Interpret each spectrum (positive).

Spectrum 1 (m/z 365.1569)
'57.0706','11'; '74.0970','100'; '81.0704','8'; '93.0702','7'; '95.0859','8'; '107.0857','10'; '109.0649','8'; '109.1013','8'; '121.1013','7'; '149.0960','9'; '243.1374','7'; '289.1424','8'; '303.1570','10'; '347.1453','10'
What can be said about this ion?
Best ion formula, uncertain: C17H26NaO7+. Another ion of the same compound would help confirm this. Much of the strong signal is not assigned to this ion. Eluted at 3.4 min.

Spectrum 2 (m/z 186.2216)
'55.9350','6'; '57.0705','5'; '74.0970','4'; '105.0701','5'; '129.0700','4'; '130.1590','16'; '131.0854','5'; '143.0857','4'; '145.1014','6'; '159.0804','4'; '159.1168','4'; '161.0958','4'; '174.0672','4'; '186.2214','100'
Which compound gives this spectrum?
Best ion formula, uncertain: C12H28N+. Eluted at 3.5 min.

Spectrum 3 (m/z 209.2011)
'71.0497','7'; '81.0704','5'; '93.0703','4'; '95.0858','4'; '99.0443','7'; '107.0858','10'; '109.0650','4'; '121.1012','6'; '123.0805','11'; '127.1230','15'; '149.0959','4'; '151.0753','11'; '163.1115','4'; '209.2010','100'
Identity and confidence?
Best ion formula, uncertain: C13H25N2+. This spectrum alone may not be enough to confirm it. Eluted at 3.6 min.

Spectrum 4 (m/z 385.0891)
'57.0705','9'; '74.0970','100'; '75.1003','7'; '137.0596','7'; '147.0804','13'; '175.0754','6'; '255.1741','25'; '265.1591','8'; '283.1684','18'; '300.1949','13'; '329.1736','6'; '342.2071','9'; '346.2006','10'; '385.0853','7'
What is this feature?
Composition C18H18NaO8+; not identified further. Another ion of the same compound would help confirm this. Much of the strong signal is not assigned to this ion. Eluted at 3.4 min.

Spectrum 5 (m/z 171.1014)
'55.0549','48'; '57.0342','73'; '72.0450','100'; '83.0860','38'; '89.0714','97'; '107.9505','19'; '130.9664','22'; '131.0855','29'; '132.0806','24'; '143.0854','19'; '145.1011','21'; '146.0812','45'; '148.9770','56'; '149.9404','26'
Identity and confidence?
Composition C9H15O3+; not identified further. Much of the strong signal is not assigned to this ion. Eluted at 3.5 min.

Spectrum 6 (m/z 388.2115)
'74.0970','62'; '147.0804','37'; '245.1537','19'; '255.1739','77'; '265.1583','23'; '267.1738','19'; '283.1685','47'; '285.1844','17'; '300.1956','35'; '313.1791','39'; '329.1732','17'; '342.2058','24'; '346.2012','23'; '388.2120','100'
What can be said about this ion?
Ion C22H30NO5+, likely [M+H]+ of C22H29NO5; structure open. Confidence 0.84. Eluted at 3.4 min.
Peaks: 74.0970 C4H12N+ | 245.1537 C16H21O2+ | 255.1739 C18H23O+ | 265.1583 C19H21O+ | 267.1738 C19H23O+ | 285.1844 C19H25O2+ | 300.1956 C19H26NO2+ (C3H4O3 lost) | 342.2058 C21H28NO3+ (CH2O2 lost) | 346.2012 C20H28NO4+ (C2H2O lost) | 388.2120 precursor

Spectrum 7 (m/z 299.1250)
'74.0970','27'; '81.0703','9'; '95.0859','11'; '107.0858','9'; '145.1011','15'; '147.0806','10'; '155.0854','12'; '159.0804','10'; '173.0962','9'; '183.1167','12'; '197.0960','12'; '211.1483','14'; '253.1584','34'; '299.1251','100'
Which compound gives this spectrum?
Composition C16H20NaO4+; not identified further. Another ion of the same compound would help confirm this. Confidence 0.97. Eluted at 3.7 min.
Peaks: 81.0703 C6H9+ | 95.0859 C7H11+ | 107.0858 C8H11+ | 155.0854 C12H11+ | 159.0804 C11H11O+ | 173.0962 C12H13O+ | 183.1167 C14H15+ | 197.0960 C14H13O+ | 299.1251 precursor

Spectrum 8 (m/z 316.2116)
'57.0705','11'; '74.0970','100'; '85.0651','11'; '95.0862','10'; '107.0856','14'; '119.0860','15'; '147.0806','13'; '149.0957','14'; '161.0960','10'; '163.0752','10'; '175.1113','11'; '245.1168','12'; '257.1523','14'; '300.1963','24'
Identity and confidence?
Best ion formula, uncertain: C16H30NO5+. Confidence 0.69. Eluted at 3.4 min.
Peaks: 57.0705 C4H9+ | 74.0970 C4H12N+ | 85.0651 C5H9O+ | 95.0862 C7H11+ | 107.0856 C8H11+ | 119.0860 C9H11+ | 161.0960 C11H13O+ | 163.0752 C10H11O2+
Possible structures for C16H26O5 [M+NH4]+ (probability): 25% Artemether, COC1OC2OC3(C)CCC4C(C)CCC(C1C)C24OO3 | 75% none of these

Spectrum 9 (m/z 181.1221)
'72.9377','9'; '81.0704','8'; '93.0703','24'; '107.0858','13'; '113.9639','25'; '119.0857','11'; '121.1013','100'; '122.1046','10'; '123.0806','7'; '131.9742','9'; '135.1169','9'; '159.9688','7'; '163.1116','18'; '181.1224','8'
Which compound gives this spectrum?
Ion C11H17O2+, likely [M+H]+ of C11H16O2; structure open. Confidence 0.84. Eluted at 3.3 min.
Peaks: 81.0704 C6H9+ | 93.0703 C7H9+ (C4H8O2 lost) | 107.0858 C8H11+ (C3H6O2 lost) | 119.0857 C9H11+ (C2H6O2 lost) | 123.0806 C8H11O+ (C3H6O lost) | 163.1116 C11H15O+ (H2O lost) | 181.1224 precursor

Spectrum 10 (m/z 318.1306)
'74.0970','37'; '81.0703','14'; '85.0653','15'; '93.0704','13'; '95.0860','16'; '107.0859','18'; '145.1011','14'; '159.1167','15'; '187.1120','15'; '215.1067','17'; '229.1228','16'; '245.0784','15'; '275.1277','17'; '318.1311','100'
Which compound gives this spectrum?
Low-mass fragments fit 107.0859 C8H11+, 95.0860 C7H11+, 93.0704 C7H9+, 85.0653 C5H9O+, 81.0703 C6H9+, 74.0970 C4H12N+. Ranked ion formulas (unconfirmed): C15H19F3NO3+, score 0.17. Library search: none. Eluted at 3.6 min.

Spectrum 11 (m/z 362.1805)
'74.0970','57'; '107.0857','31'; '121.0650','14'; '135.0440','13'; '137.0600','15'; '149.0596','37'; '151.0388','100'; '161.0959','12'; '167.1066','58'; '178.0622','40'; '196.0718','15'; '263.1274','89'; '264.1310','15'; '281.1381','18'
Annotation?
Best ion formula, uncertain: C16H28NO8+. Confidence 0.65. Eluted at 3.3 min.
Peaks: 107.0857 C8H11+ | 121.0650 C8H9O+ | 135.0440 C8H7O2+ | 137.0600 C8H9O2+ | 149.0596 C9H9O2+ | 151.0388 C8H7O3+ | 161.0959 C11H13O+ | 167.1066 C10H15O2+ | 178.0622 C10H10O3+• | 263.1274 C15H19O4+ (CH9NO4 lost) | 281.1381 C15H21O5+ (CH7NO3 lost)

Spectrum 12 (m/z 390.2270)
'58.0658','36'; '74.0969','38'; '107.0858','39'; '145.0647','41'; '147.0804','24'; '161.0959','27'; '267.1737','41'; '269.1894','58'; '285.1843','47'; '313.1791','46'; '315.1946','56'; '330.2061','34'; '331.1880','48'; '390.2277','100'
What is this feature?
Best ion formula, uncertain: C22H32NO5+. Confidence 0.67. Eluted at 3.3 min.
Peaks: 58.0658 C3H8N+ | 74.0969 C4H12N+ | 107.0858 C8H11+ | 145.0647 C10H9O+ | 161.0959 C11H13O+ | 267.1737 C19H23O+ | 269.1894 C19H25O+ | 285.1843 C19H25O2+ | 330.2061 C20H28NO3+ (C2H4O2 lost) | 390.2277 precursor

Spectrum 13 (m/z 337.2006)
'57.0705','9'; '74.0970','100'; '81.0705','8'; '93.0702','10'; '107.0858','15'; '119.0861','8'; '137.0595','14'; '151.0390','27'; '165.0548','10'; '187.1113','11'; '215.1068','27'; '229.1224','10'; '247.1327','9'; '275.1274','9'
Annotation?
Composition C19H29O5+; not identified further. Another ion of the same compound would help confirm this. Much of the strong signal is not assigned to this ion. Eluted at 3.7 min.

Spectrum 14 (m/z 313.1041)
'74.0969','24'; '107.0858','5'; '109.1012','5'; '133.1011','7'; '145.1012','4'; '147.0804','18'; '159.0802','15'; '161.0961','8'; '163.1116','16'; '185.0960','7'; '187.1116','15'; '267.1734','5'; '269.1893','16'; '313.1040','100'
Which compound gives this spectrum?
Best ion formula, uncertain: C16H18NaO5+. Another ion of the same compound would help confirm this. Confidence 0.70. Eluted at 3.5 min.
Peaks: 107.0858 C8H11+ | 109.1012 C8H13+ | 159.0802 C11H11O+ | 161.0961 C11H13O+ | 163.1116 C11H15O+ | 185.0960 C13H13O+ | 187.1116 C13H15O+ | 313.1040 precursor

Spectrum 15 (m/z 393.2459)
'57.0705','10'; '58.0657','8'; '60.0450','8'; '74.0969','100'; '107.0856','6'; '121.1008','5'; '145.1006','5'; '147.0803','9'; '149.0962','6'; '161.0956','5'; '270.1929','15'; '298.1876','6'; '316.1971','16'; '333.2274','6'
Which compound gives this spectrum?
Best ion formula, uncertain: C22H34NO5+. What was isolated is the M+1 isotope of that ion. Confidence 0.84. Eluted at 3.3 min.

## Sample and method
Source given for the study: environmental samples
Instrument: Q Exactive HF
Preparation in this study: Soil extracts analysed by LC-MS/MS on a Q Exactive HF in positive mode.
Method: positive mode LC-MS/MS, Q Exactive HF
Material: forest soil
Setting: forest
Dataset: Tuebingen Forest Soil Meta-Metabolome
Accession: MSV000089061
